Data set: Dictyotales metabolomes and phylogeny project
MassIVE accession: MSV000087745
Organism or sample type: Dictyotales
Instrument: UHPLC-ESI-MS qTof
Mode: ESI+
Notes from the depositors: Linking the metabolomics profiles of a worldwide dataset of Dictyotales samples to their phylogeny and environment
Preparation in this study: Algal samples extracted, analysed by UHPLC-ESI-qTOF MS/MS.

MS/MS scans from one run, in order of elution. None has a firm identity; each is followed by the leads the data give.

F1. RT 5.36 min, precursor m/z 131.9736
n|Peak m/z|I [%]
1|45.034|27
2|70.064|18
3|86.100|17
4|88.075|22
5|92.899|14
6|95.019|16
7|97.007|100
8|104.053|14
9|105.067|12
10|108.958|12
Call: No formula scored well. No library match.

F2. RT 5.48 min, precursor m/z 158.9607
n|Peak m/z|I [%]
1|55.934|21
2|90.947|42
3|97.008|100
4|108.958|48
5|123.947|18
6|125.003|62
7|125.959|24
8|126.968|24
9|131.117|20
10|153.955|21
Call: Reads as inorganic or metal-containing ion. (p = 0.80)

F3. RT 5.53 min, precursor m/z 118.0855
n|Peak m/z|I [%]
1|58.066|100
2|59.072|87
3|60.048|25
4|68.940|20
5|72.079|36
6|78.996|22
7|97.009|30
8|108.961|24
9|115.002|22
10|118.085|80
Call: Best ion formula, uncertain: C5H12NO2+.

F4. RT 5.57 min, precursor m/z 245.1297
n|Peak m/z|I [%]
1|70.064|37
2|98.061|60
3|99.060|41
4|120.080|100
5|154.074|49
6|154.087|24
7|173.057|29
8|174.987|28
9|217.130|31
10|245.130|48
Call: Small ions: 120.080 C8H10N+, 98.061 C5H8NO+, 70.064 C4H8N+. Often a marker: 120.080 (phenylalanine immonium), 70.064 (proline immonium); isomers are possible. No formula scored well. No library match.

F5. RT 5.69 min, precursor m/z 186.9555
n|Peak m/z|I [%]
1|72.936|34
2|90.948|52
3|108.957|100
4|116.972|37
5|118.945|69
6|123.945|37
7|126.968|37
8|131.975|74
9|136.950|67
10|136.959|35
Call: Reads as inorganic or metal-containing ion. (p = 0.65)

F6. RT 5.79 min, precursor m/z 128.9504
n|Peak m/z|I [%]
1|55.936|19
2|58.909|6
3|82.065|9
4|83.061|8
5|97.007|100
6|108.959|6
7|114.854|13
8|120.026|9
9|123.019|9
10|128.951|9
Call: Best ion formula, uncertain: C2H3Cl2O2+. Much of the strong signal is not assigned to this ion.

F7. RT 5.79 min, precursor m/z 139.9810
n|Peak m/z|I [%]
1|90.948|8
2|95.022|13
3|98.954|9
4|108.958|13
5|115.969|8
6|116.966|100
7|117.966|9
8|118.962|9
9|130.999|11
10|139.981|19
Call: Reads as inorganic or metal-containing ion. (p = 0.65)

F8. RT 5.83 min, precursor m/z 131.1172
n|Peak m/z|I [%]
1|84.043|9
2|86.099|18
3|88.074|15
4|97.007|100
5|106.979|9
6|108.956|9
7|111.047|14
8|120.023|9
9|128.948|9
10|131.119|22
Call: Best ion formula, uncertain: C6H15N2O+. Much of the strong signal is not assigned to this ion.

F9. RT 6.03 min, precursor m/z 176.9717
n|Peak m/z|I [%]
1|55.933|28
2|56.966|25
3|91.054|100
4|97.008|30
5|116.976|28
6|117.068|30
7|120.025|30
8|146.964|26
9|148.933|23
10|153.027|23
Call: No formula scored well. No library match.

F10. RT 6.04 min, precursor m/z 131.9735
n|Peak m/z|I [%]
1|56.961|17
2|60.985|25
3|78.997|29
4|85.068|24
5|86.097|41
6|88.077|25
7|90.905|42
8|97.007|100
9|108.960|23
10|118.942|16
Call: No formula scored well. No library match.

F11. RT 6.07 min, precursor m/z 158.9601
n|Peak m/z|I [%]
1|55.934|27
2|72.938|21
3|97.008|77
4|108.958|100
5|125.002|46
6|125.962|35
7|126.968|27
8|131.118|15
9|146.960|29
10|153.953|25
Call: Reads as inorganic or metal-containing ion. (p = 0.80)

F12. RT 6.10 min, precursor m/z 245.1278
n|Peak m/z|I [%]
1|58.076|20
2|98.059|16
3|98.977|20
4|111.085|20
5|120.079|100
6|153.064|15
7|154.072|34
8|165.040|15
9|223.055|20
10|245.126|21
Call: Best ion formula, uncertain: C14H17N2O2+. Much of the strong signal is not assigned to this ion.

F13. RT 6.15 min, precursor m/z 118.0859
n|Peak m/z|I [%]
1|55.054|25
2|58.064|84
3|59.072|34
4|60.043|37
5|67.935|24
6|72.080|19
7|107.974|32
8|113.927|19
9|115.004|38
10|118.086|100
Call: Composition C5H12NO2+; not identified further.

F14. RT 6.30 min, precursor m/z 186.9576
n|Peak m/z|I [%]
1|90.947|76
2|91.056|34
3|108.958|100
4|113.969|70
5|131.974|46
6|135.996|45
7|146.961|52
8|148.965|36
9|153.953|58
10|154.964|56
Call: Reads as inorganic or metal-containing ion. (p = 0.65)

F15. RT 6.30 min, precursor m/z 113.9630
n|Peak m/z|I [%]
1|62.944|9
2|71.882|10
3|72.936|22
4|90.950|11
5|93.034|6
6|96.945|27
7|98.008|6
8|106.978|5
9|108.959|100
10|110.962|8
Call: Reads as inorganic or metal-containing ion. (p = 0.80)

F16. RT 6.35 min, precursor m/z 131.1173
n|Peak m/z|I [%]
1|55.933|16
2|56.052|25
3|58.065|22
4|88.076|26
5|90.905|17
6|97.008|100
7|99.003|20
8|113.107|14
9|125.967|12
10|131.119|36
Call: Best ion formula, uncertain: C6H15N2O+. Much of the strong signal is not assigned to this ion.

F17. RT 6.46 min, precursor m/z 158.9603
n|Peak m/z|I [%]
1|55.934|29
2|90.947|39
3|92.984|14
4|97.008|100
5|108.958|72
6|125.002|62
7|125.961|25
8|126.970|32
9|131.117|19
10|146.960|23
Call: Reads as inorganic or metal-containing ion. (p = 0.80)

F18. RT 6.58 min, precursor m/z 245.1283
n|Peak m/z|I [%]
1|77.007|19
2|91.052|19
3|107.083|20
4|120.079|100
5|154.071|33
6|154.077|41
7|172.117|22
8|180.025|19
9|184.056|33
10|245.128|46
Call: Best ion formula, uncertain: C14H17N2O2+. Much of the strong signal is not assigned to this ion.

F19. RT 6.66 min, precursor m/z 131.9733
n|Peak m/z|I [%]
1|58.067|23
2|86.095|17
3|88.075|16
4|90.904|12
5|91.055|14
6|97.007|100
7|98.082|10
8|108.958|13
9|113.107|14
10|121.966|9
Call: No formula scored well. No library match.

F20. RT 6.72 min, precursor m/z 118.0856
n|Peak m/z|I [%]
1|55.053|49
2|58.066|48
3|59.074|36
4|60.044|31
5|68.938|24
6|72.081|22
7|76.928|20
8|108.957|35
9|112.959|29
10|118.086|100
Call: Best ion formula, uncertain: C5H12NO2+.

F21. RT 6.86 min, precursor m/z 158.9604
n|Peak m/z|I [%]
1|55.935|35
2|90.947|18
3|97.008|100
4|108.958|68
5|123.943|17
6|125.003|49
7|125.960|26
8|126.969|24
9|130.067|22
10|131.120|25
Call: Reads as inorganic or metal-containing ion. (p = 0.80)

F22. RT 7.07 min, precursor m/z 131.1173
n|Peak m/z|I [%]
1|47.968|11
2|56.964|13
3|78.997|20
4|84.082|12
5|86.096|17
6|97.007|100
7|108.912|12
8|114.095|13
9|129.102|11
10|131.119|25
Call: Best ion formula, uncertain: C6H15N2O+. Much of the strong signal is not assigned to this ion.

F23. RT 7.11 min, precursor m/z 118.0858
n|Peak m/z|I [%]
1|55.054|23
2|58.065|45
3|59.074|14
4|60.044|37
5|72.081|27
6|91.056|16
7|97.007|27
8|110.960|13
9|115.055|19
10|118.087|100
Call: Composition C5H12NO2+; not identified further.

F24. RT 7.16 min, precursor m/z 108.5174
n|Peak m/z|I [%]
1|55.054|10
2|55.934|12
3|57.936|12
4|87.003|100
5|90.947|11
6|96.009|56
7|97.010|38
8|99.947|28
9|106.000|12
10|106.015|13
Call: No formula scored well. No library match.

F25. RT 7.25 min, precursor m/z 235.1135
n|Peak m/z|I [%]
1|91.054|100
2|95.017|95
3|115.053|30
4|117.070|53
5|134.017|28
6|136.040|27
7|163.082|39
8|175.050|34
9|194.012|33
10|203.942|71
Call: Small ions: 117.070 C9H9+, 91.054 C7H7+. Often a marker: 91.054 (benzyl or tropylium); isomers are possible. No formula scored well. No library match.

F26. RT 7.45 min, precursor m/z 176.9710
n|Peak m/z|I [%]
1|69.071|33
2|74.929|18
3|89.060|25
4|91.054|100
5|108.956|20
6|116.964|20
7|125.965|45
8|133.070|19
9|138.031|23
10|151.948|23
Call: No formula scored well. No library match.

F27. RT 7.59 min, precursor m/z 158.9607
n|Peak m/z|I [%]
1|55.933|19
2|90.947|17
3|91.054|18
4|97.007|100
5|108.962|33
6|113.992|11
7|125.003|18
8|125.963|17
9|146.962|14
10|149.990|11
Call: Reads as inorganic or metal-containing ion. This scan alone may not settle the call. (p = 0.77)

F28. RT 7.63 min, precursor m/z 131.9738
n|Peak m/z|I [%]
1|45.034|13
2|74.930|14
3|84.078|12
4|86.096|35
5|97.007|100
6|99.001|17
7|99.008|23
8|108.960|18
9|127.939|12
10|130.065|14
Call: No formula scored well. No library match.

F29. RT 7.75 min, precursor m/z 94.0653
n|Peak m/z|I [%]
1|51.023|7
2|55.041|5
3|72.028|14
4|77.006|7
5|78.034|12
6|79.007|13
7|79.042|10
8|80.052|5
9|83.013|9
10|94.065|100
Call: Best ion formula, uncertain: C6H8N+.

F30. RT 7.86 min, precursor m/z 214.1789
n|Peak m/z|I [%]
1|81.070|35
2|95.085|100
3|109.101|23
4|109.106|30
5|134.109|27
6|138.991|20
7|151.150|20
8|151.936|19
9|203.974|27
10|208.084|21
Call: Best ion formula, uncertain: C12H24NO2+. Much of the strong signal is not assigned to this ion.
